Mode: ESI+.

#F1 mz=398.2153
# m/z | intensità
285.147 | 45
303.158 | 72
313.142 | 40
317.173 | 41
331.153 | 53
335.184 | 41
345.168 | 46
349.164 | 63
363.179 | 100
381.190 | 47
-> No confident match or formula. Elutes at 461 s.

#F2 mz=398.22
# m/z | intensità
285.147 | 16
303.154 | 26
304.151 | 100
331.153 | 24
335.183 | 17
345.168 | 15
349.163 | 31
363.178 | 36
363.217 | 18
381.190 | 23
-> Unassigned. Elutes at 474 s.

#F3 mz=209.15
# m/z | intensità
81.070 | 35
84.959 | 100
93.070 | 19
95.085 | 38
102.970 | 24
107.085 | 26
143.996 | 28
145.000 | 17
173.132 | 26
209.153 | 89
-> Not annotated. Elutes at 544 s.

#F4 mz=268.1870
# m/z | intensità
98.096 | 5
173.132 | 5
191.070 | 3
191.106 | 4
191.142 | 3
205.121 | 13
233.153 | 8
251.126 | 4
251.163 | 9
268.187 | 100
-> By mass alone: 98.096 C6H12N+. Elutes at 458 s.

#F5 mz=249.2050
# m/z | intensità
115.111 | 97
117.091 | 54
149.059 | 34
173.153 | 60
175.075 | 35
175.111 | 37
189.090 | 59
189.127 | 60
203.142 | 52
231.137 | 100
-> By mass alone: 173.153 C10H21O2+, 117.091 C6H13O2+, 115.111 C7H15O+. Elutes at 480 s.

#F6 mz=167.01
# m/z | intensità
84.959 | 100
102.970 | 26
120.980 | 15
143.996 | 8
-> Probably not a sample metabolite as such: calcium adduct ion, CaC3H8N2O2Na+. Elutes at 513 s.

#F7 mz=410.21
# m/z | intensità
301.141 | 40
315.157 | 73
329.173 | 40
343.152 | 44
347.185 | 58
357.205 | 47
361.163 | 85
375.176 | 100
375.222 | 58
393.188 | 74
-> No confident match or formula. Elutes at 482 s.

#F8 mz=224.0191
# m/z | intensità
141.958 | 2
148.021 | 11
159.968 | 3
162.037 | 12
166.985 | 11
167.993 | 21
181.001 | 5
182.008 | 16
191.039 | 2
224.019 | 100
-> No confident match or formula. Elutes at 511 s.

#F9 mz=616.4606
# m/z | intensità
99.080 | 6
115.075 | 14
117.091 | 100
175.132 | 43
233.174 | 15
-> By mass alone: 117.091 C6H13O2+, 115.075 C6H11O2+, 99.080 C6H11O+. Elutes at 540 s.

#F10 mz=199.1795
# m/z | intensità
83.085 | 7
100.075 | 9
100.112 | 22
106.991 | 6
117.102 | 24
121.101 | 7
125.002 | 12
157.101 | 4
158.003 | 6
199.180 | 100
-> By mass alone: 117.102 C5H13N2O+, 100.112 C6H14N+, 100.075 C5H10NO+, 83.085 C6H11+. Elutes at 454 s.

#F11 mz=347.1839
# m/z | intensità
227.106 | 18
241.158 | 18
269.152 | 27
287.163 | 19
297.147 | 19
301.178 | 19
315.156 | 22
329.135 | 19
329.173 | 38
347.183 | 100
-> Unknown. Elutes at 514 s.

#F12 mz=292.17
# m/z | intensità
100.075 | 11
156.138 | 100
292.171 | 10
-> By mass alone: 156.138 C9H18NO+, 100.075 C5H10NO+. Elutes at 476 s.

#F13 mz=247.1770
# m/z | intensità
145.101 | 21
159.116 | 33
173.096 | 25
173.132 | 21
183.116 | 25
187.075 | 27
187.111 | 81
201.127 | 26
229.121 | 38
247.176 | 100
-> Not annotated. Elutes at 507 s.

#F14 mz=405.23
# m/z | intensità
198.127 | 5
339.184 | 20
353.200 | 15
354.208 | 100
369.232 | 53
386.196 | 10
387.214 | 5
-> No annotation. Elutes at 544 s.

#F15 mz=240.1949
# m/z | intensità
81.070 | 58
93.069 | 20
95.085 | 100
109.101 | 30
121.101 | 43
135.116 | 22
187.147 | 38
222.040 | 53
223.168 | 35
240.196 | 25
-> By mass alone: 135.116 C10H15+, 121.101 C9H13+, 109.101 C8H13+, 95.085 C7H11+, 93.069 C7H9+, 81.070 C6H9+. Elutes at 512 s.

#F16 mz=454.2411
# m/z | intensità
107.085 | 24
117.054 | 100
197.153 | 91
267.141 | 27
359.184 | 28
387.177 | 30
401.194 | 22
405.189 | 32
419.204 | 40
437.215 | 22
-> By mass alone: 117.054 C5H9O3+, 107.085 C8H11+. Elutes at 495 s.

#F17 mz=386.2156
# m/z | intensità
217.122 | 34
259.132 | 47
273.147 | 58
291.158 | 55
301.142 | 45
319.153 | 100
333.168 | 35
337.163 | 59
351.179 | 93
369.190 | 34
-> Unassigned. Elutes at 468 s.

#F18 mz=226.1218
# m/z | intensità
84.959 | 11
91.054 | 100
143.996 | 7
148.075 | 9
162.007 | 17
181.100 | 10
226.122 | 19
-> By mass alone: 91.054 C7H7+. Elutes at 540 s.

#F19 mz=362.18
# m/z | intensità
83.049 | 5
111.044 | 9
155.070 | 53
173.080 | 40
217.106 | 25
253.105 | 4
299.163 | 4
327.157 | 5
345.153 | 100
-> By mass alone: 173.080 C8H13O4+, 155.070 C8H11O3+, 111.044 C6H7O2+. Elutes at 449 s.

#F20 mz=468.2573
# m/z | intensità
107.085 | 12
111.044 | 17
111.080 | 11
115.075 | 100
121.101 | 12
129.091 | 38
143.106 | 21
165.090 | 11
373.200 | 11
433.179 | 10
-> By mass alone: 165.090 C10H13O2+, 143.106 C8H15O2+, 129.091 C7H13O2+, 121.101 C9H13+, 115.075 C6H11O2+, 111.080 C7H11O+, 111.044 C6H7O2+, 107.085 C8H11+. Elutes at 497 s.

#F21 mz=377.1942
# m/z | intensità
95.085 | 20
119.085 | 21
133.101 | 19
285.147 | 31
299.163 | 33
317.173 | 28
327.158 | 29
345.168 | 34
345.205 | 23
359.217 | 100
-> By mass alone: 133.101 C10H13+, 119.085 C9H11+, 95.085 C7H11+. Elutes at 503 s.

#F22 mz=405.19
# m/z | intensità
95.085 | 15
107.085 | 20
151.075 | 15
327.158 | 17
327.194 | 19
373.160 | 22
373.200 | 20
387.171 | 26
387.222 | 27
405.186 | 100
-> By mass alone: 151.075 C9H11O2+, 107.085 C8H11+, 95.085 C7H11+. Elutes at 501 s.

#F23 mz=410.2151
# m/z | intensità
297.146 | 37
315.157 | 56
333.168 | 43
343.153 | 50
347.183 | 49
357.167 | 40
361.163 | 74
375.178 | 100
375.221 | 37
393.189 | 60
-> Unassigned. Elutes at 471 s.

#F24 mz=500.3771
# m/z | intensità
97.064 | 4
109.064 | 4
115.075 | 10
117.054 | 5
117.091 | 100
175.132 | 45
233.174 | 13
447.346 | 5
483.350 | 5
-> By mass alone: 117.091 C6H13O2+, 115.075 C6H11O2+. Elutes at 458 s.

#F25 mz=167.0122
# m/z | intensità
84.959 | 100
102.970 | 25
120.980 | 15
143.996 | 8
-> Reads as inorganic or metal-containing ion. Elutes at 501 s.

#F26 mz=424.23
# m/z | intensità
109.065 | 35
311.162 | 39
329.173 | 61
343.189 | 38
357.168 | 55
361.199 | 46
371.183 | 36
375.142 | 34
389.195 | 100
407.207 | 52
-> By mass alone: 109.065 C7H9O+. Elutes at 476 s.

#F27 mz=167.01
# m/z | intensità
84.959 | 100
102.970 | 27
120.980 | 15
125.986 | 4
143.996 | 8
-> Probably not a sample metabolite as such: calcium adduct ion, CaC3H8N2O2Na+. Elutes at 471 s.

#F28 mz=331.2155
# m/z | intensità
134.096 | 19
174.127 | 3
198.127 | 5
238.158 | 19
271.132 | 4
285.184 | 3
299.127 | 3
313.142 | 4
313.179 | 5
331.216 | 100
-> By mass alone: 174.127 C12H16N+, 134.096 C9H12N+. Elutes at 476 s.

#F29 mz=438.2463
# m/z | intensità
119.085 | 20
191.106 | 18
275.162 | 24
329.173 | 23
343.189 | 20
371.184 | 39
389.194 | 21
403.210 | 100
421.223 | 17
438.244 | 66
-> By mass alone: 119.085 C9H11+. Elutes at 535 s.

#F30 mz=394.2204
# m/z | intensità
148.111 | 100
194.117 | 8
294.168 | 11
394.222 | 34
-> By mass alone: 148.111 C10H14N+. Elutes at 456 s.

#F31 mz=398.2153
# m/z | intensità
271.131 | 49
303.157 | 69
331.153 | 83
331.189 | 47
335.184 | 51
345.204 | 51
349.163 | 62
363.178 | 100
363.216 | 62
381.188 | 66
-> No annotation. Elutes at 489 s.

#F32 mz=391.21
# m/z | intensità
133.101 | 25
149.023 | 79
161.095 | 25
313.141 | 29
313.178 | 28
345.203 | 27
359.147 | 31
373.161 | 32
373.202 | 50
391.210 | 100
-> By mass alone: 133.101 C10H13+. Elutes at 462 s.

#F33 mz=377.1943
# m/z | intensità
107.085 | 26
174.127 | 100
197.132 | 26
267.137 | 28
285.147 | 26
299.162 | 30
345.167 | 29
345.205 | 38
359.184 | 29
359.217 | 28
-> By mass alone: 174.127 C12H16N+, 107.085 C8H11+. Elutes at 527 s.

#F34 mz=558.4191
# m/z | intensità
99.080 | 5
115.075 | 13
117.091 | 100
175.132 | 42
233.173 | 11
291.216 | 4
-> By mass alone: 117.091 C6H13O2+, 115.075 C6H11O2+, 99.080 C6H11O+. Elutes at 500 s.

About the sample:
Source given for the study: environmental samples
MS platform: Q Exactive
Material: soil dissolved organic matter
Extract: solid phase extraction (PPL), methanol
Method: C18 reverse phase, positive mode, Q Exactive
Data set: Soil DOM
Tags: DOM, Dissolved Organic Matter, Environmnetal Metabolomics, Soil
